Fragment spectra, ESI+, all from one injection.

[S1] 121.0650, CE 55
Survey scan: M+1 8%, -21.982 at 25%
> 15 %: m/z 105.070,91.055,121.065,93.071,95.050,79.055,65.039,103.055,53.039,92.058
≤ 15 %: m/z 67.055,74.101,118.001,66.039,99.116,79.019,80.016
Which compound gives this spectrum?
The ion is C8H9O+. RT 0.2 min.
Annotated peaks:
- 121.065 C8H9O+ (precursor)
- 103.055 C8H7+ (H2O lost)
- 95.050 C6H7O+ (C2H2 lost)
- 93.071 C7H9+ (CO lost)
- 91.055 C7H7+ (CH2O lost)
- 79.055 C6H7+ (C2H2O lost)
- 79.019 C5H3O+ (C3H6 lost)
- 67.055 C5H7+ (C3H2O lost)
- 65.039 C5H5+ (C3H4O lost)
- 53.039 C4H5+ (C4H4O lost)

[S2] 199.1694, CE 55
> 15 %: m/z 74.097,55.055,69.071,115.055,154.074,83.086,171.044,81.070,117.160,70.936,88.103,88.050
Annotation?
The ion is C12H23O2+. Much of the strong signal is not assigned to this ion. The spectrum may be mixed. RT 0.3 min.

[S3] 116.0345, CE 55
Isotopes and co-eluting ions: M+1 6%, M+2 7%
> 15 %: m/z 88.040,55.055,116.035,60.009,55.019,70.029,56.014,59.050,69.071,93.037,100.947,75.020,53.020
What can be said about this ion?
Ion C4H6NO3+, likely [M+H]+ of C4H5NO3; structure open. RT 0.3 min.
Annotated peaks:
- 116.035 C4H6NO3+ (precursor)
- 88.040 C3H6NO2+ (CO lost)
- 70.029 C3H4NO+ (CH2O2 lost)
- 60.009 CH2NO2+ (C3H4O lost)
- 56.014 C2H2NO+ (C2H4O2 lost)
- 55.019 C3H3O+ (CH3NO2 lost)
Candidates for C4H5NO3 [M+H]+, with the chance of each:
- N-Hydroxysuccinimide, O=C1CCC(=O)N1O, p=26%
- 5-hydroxyiminooxolan-2-one, O=C1CCC(=NO)O1, p=3%
- none of these, p=71%

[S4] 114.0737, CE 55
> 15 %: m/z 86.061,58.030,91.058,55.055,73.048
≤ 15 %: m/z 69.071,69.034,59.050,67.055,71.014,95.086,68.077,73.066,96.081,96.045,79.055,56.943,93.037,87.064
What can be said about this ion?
Formula: undetermined. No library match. The spectrum may be mixed. RT 0.3 min.

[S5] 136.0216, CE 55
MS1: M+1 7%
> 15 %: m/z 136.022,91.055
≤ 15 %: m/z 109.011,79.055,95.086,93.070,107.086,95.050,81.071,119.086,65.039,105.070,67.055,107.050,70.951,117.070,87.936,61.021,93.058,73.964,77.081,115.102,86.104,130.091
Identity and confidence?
Tentative composition C7H6NS+. RT 0.3 min.

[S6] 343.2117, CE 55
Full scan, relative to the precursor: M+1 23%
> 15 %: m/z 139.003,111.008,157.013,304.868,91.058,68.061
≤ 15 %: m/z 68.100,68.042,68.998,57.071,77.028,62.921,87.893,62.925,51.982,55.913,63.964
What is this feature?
The ion is C18H31O6+. This scan alone may not settle the call. RT 0.2 min.
Annotated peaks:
- 157.013 C6H5O5+
- 111.008 C5H3O3+
- 68.998 C3HO2+
- 57.071 C4H9+
Candidates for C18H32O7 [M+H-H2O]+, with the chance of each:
- Tributyl citrate, CCCCOC(=O)CC(O)(CC(=O)OCCCC)C(=O)OCCCC, p=30%
- none of these, p=70%

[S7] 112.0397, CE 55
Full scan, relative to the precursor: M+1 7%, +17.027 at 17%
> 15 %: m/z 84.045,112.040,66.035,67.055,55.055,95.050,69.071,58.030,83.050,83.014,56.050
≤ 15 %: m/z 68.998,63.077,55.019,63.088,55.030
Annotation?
Ion C5H6NO2+, likely [M+H]+ of C5H5NO2; structure open. RT 0.3 min.
Annotated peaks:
- 112.040 C5H6NO2+ (precursor)
- 84.045 C4H6NO+ (CO lost)
- 83.014 C4H3O2+ (CH3N lost)
- 68.998 C3HO2+ (C2H5N lost)
- 66.035 C4H4N+ (CH2O2 lost)
- 58.030 C2H4NO+ (C3H2O lost)
- 56.050 C3H6N+ (C2O2 lost)
- 55.019 C3H3O+ (C2H3NO lost)
Candidates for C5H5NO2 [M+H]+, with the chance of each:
- N-Methylmaleimide, CN1C(=O)C=CC1=O, p=30%
- 2,5-Dihydroxypyridine, Oc1ccc(O)nc1, p=22%
- 3,4-dihydroxypyridine, Oc1ccncc1O, p=17%
- 2-iminocyclopentane-1,3-dione, N=C1C(=O)CCC1=O, p=6%
- 2,3-Dihydroxypyridine, Oc1cccnc1O, p=5%
- none of these, p=20%

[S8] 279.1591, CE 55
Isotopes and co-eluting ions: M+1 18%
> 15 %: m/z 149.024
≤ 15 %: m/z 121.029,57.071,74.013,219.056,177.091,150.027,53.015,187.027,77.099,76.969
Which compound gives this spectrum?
Ion C16H23O4+, likely [M+H]+ of C16H22O4; structure open. RT 0.2 min.
Annotated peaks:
- 177.091 C11H13O2+
- 149.024 C8H5O3+
- 121.029 C7H5O2+
- 57.071 C4H9+
Candidates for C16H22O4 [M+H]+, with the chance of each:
- Dibutyl phthalate, CCCCOC(=O)c1ccccc1C(=O)OCCCC, p=30%
- Diisobutyl phthalate, CC(C)COC(=O)c1ccccc1C(=O)OCC(C)C, p=9%
- none of these, p=61%

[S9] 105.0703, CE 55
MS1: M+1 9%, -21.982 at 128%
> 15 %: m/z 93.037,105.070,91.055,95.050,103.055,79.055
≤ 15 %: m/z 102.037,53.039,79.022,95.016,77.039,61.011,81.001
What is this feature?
The ion is C8H9+. Possibly formed in the source. Much of the strong signal is not assigned to this ion. RT 0.3 min.

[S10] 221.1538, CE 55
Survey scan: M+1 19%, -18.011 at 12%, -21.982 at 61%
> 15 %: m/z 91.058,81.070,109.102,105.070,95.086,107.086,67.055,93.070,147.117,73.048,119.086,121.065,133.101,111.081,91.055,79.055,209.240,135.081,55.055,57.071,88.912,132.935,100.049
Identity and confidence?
The ion is C14H21O2+. RT 0.3 min.
Annotated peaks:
- 147.117 C11H15+ (C3H6O2 lost)
- 135.081 C9H11O+ (C5H10O lost)
- 133.101 C10H13+ (C4H8O2 lost)
- 121.065 C8H9O+
- 119.086 C9H11+
- 111.081 C7H11O+
- 109.102 C8H13+
- 107.086 C8H11+
- 105.070 C8H9+
- 95.086 C7H11+
- 93.070 C7H9+
- 91.055 C7H7+
- 81.070 C6H9+
- 79.055 C6H7+
- 67.055 C5H7+
- 57.071 C4H9+
- 55.055 C4H7+

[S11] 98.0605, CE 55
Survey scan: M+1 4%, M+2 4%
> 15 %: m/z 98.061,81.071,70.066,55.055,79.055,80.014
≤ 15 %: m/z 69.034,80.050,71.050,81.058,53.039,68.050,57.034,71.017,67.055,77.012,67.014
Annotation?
Mass differences fit H2O to 80.050, HCN to 71.050, CO to 70.066, HNCO to 55.055. By mass alone: 80.050 C5H6N+, 71.050 C4H7O+, 70.066 C4H8N+. Formula: undetermined. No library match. RT 0.3 min.

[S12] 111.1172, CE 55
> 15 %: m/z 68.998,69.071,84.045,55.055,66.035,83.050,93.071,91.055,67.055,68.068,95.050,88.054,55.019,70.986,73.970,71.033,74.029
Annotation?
Tentative composition C8H15+. Another ion of the same compound would help confirm this. Much of the strong signal is not assigned to this ion. The spectrum may be mixed. RT 0.2 min.

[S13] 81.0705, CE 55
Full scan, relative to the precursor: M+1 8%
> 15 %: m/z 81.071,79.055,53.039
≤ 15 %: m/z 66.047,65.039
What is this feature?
Mass differences fit C2H4 to 53.039. By mass alone: 79.055 C6H7+. Formula: undetermined. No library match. RT 0.2 min.

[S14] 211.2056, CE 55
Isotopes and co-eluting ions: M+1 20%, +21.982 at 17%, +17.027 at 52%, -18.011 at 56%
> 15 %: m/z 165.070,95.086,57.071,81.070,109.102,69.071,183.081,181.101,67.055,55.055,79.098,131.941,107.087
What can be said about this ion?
Ion C14H27O+, likely [M+H]+ of C14H26O; structure open. RT 0.3 min.
Annotated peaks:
- 109.102 C8H13+
- 107.087 C8H11+
- 95.086 C7H11+
- 81.070 C6H9+
- 69.071 C5H9+
- 67.055 C5H7+
- 57.071 C4H9+
- 55.055 C4H7+

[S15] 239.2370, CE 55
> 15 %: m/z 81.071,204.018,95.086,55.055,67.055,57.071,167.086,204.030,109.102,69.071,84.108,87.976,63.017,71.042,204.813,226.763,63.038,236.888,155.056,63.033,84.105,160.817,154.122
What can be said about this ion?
The ion is C16H31O+. Much of the strong signal is not assigned to this ion. The spectrum may be mixed. RT 0.3 min.

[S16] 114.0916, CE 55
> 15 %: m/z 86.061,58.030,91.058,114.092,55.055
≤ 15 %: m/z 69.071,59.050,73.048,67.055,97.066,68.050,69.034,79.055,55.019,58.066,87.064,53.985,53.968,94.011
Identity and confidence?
Ion C6H12NO+, likely [M+H]+ of C6H11NO; structure open. The spectrum may be mixed. RT 0.2 min.
Annotated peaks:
- 114.092 C6H12NO+ (precursor)
- 97.066 C6H9O+ (NH3 lost)
- 86.061 C4H8NO+ (C2H4 lost)
- 79.055 C6H7+ (H2O + NH3 lost)
- 69.071 C5H9+ (CH3NO lost)
- 69.034 C4H5O+ (C2H7N lost)
- 68.050 C4H6N+ (C2H6O lost)
- 67.055 C5H7+ (CH5NO lost)
- 59.050 C3H7O+ (C3H5N lost)
- 58.030 C2H4NO+ (C4H8 lost)
- 55.055 C4H7+ (C2H5NO lost)

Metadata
Species: Bacteroides thetaiotaomicron
Instrument: Thermo Q-Exactive HF
Sample metadata: time: 24 h; material: microbial cells; treatment: 13C-labelled inulin tracer; strain: ATCC 29148; method: Fmoc-derivatization-LC-HRMS; sample source: Bacteroides thetaiotaomicron cells
Title: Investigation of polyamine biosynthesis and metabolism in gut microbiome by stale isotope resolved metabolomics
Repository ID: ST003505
